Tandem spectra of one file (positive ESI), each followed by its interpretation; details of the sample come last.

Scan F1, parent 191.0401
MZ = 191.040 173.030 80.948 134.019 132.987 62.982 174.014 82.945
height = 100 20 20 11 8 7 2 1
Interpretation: Likely inorganic or metal-containing ion. A better scan would help confirm this. Eluted at 0.3 min.

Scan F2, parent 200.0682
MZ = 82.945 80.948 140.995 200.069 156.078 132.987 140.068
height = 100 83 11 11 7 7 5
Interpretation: Composition C7H15KNO3+; not identified further. Another ion of the same compound would help confirm this. Some main peaks are unassigned, so the spectrum may be mixed. Eluted at 0.3 min.

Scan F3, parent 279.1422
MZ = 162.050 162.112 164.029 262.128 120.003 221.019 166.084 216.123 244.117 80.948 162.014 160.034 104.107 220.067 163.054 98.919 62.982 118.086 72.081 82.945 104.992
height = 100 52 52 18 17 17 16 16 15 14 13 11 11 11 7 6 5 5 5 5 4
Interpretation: Low-mass fragments fit 162.112 C7H16NO3+, 118.086 C5H12NO2+, 104.107 C5H14NO+, 72.081 C4H10N+. Eluted at 0.3 min.

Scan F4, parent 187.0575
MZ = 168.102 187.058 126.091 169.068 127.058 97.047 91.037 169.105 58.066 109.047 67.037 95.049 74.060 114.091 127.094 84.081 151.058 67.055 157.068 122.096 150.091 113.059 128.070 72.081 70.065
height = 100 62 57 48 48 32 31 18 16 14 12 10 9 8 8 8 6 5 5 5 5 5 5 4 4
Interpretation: Unassigned. Eluted at 0.3 min.

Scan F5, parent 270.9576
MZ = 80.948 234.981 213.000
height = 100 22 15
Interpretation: Likely inorganic or metal-containing ion. Eluted at 0.3 min.

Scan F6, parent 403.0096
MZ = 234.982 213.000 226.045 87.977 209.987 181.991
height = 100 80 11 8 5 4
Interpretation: Likely inorganic or metal-containing ion. Eluted at 0.4 min.

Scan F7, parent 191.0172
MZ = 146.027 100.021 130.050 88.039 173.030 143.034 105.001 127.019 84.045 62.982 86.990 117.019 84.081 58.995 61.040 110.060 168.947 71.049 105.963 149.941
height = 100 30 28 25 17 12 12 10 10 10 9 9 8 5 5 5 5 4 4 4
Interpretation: Composition C5H4N4NaO3+; not identified further. Another ion of the same compound would help confirm this. Some main peaks are unassigned, so the spectrum may be mixed. Eluted at 0.4 min.

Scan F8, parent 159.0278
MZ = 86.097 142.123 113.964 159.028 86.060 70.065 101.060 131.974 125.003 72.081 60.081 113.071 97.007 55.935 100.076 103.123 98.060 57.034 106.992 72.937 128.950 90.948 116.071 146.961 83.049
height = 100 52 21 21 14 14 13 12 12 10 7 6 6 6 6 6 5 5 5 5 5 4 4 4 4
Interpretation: Likely inorganic or metal-containing ion. A better scan would help confirm this. Eluted at 0.4 min.

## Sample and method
Source: Homo sapiens
Instrument: Q Exactive
Study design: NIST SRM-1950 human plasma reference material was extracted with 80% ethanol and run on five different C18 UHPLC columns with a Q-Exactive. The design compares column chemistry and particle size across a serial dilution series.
Run details: material: serum (NIST SRM 1950); dose: dilution factor 1; method: Kinetex 2.6 um C18; extract: 80% ethanol
Dataset: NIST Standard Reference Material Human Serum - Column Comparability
Keywords: GNPS, NIST, Serum, Chromatography
Repository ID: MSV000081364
